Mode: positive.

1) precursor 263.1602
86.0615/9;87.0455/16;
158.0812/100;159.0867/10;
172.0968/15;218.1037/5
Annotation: Best ion formula, uncertain: C11H23N2O5+. RT 233 s.
Chance of each structure: NCCOCCOCCNC(=O)CCCC(=O)O as [M+H]+ (6%) | 2-(butanoylamino)-5-ethoxy-5-oxopentanoic acid, CCCC(=O)NC(CCC(=O)OCC)C(=O)O as [M+NH4]+ (6%) | other (88%)
Peaks: m/z 158.0812 C7H12NO3+ | m/z 172.0968 C8H14NO3+ loss of C3H9NO2 | m/z 218.1037 C9H16NO5+ loss of C2H7N

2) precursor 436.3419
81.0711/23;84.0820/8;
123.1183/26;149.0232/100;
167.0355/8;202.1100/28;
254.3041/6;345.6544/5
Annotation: The ion is C26H46NO4+. This scan alone may not settle the call. RT 233 s.
Chance of each structure for C26H42O4 [M+NH4]+: Dinonyl phthalate, CCCCCCCCCOC(=O)c1ccccc1C(=O)OCCCCCCCCC (11%) | 2-octadecoxycarbonylbenzoic acid, CCCCCCCCCCCCCCCCCCOC(=O)c1ccccc1C(=O)O (4%) | 2-(16-methylheptadecan-7-yloxycarbonyl)benzoic acid, CCCCCCC(CCCCCCCCC(C)C)OC(=O)c1ccccc1C(=O)O (4%) | Di(2,6-dimethyl-4-heptyl) phthalate, CC(C)CC(CC(C)C)OC(=O)c1ccccc1C(=O)OC(CC(C)C)CC(C)C (4%) | 2-(16-methylheptadecan-8-yloxycarbonyl)benzoic acid, CCCCCCCC(CCCCCCCC(C)C)OC(=O)c1ccccc1C(=O)O (4%) | other (73%)
Peaks: m/z 81.0711 C6H9+ | m/z 149.0232 C8H5O3+

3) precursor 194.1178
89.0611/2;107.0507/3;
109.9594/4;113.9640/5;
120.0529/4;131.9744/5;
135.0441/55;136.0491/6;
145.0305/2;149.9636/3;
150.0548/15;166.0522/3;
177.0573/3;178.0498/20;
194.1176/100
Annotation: The ion is C11H16NO2+. This scan alone may not settle the call. RT 234 s.
Peaks: m/z 135.0441 C8H7O2+ loss of C3H9N | m/z 150.0548 C8H8NO2+ loss of C3H8 | m/z 194.1176 C11H16NO2+ (precursor)

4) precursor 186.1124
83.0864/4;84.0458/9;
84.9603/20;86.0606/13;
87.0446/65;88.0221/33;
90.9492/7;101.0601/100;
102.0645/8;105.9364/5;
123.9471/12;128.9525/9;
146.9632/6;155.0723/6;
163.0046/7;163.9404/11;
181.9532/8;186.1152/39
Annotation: Best ion formula, uncertain: C9H16NO3+. RT 234 s.
Peaks: m/z 83.0864 C6H11+ | m/z 86.0606 C4H8NO+ | m/z 87.0446 C4H7O2+ loss of C5H9NO | m/z 101.0601 C5H9O2+ loss of C4H7NO

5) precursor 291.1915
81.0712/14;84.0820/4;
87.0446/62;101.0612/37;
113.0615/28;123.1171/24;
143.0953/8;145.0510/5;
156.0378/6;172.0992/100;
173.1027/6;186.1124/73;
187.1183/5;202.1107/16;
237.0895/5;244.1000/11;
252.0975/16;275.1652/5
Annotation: Small ions: 123.1171 C9H15+, 87.0446 C4H7O2+. Formula candidates: C13H27N2O5+ 0.22. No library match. RT 234 s.

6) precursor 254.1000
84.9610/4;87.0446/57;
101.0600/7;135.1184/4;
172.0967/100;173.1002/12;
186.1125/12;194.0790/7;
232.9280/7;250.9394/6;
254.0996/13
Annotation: [M+Na]+ of C10H17NO5; best candidate, uncertain: 2-[acetyl(2-acetyloxyethyl)amino]ethyl acetate, CC(=O)OCCN(CCOC(C)=O)C(C)=O. Class: Carboxylic acids and derivatives. RT 237 s.
Chance of each structure for C10H17NO5 [M+Na]+: 2-[acetyl(2-acetyloxyethyl)amino]ethyl acetate, CC(=O)OCCN(CCOC(C)=O)C(C)=O (63%) | other (37%)
Peaks: m/z 87.0446 C4H7O2+ | m/z 101.0600 C5H9O2+ | m/z 172.0967 C8H14NO3+ loss of C2H3NaO2 | m/z 186.1125 C9H16NO3+ loss of CHNaO2 | m/z 194.0790 C8H13NNaO3+ loss of C2H4O2 | m/z 254.0996 C10H17NNaO5+ (precursor)

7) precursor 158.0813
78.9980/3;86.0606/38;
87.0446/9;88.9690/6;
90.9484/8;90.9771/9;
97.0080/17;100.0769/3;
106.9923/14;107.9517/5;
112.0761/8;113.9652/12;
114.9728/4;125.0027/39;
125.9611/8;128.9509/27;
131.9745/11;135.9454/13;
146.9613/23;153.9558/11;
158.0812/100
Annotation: The ion is C7H12NO3+. Another ion of the same compound would help confirm this. Some main peaks are unassigned, so the spectrum may be mixed. RT 237 s.

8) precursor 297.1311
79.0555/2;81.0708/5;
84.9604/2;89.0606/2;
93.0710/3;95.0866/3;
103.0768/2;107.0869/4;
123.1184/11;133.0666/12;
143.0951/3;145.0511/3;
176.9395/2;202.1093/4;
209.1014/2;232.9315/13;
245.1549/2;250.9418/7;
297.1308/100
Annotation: Best ion formula, uncertain: C13H22NaO6+. Another ion of the same compound would help confirm this. RT 239 s.

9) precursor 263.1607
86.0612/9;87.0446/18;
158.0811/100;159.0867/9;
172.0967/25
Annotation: Best ion formula, uncertain: C11H23N2O5+. This scan alone may not settle the call. RT 239 s.
Peaks: m/z 86.0612 C4H8NO+ | m/z 87.0446 C4H7O2+ | m/z 158.0811 C7H12NO3+ | m/z 172.0967 C8H14NO3+ loss of C3H9NO2

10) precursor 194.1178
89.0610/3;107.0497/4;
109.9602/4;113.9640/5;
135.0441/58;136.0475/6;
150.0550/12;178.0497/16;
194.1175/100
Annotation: Likely formula C11H15NO2 ([M+H]+, ion C11H16NO2+). RT 240 s.
Peaks: m/z 107.0497 C7H7O+ loss of C4H9NO | m/z 135.0441 C8H7O2+ loss of C3H9N | m/z 150.0550 C8H8NO2+ loss of C3H8 | m/z 194.1175 C11H16NO2+ (precursor)

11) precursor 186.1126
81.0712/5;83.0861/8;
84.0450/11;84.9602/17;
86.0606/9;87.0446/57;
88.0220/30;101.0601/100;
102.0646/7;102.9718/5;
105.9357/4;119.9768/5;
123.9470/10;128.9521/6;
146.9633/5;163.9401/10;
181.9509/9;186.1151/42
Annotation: Best ion formula, uncertain: C9H16NO3+. RT 241 s.
Peaks: m/z 83.0861 C6H11+ | m/z 84.0450 C4H6NO+ | m/z 86.0606 C4H8NO+ | m/z 87.0446 C4H7O2+ loss of C5H9NO | m/z 101.0601 C5H9O2+ loss of C4H7NO | m/z 186.1151 C9H16NO3+ (precursor)

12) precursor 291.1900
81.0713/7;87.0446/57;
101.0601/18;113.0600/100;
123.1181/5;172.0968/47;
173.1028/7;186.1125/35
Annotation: Small ions: 113.0600 C6H9O2+, 101.0601 C5H9O2+, 87.0446 C4H7O2+. Formula candidates: C13H27N2O5+ 0.14. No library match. RT 242 s.

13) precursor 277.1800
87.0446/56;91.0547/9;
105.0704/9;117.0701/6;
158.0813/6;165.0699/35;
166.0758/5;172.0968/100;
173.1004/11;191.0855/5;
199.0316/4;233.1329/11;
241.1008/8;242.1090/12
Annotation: Best ion formula, uncertain: C17H25O3+. This spectrum alone may not be enough to confirm it. Some main peaks are unassigned, so the spectrum may be mixed. RT 243 s.

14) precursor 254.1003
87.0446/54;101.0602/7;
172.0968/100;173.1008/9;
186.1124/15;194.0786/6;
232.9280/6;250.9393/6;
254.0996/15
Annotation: [M+Na]+ of C10H17NO5; best candidate, uncertain: 2-[acetyl(2-acetyloxyethyl)amino]ethyl acetate, CC(=O)OCCN(CCOC(C)=O)C(C)=O. Class: Carboxylic acids and derivatives. RT 243 s.
Chance of each structure for C10H17NO5 [M+Na]+: 2-[acetyl(2-acetyloxyethyl)amino]ethyl acetate, CC(=O)OCCN(CCOC(C)=O)C(C)=O (63%) | other (37%)
Peaks: m/z 87.0446 C4H7O2+ | m/z 101.0602 C5H9O2+ | m/z 172.0968 C8H14NO3+ loss of C2H3NaO2 | m/z 186.1124 C9H16NO3+ loss of CHNaO2 | m/z 194.0786 C8H13NNaO3+ loss of C2H4O2 | m/z 254.0996 C10H17NNaO5+ (precursor)

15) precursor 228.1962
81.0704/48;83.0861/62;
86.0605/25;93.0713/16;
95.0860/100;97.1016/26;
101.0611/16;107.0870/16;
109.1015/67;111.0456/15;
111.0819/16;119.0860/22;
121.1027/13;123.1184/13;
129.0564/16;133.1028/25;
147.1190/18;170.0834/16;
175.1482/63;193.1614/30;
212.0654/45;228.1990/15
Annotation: Tentatively 13-aminotridec-8-enoic acid, NCCCCC=CCCCCCCC(=O)O or a related isomer (C13H25NO2, [M+H]+). Class: Fatty Acyls. RT 246 s.
Chance of each structure for C13H25NO2 [M+H]+: 13-aminotridec-8-enoic acid, NCCCCC=CCCCCCCC(=O)O (65%) | other (35%)
Peaks: m/z 81.0704 C6H9+ | m/z 83.0861 C6H11+ | m/z 86.0605 C4H8NO+ | m/z 95.0860 C7H11+ | m/z 97.1016 C7H13+ | m/z 109.1015 C8H13+ | m/z 119.0860 C9H11+ | m/z 175.1482 C13H19+ loss of 2 H2O + NH3 | m/z 228.1990 C13H26NO2+ (precursor)

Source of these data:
Species: Zea mays
Acquired on: Q-Exactive
Run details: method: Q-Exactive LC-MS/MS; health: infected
Dataset: 3D-Maize I
Keywords: Maize, Metabolomics, LC-MS/MS
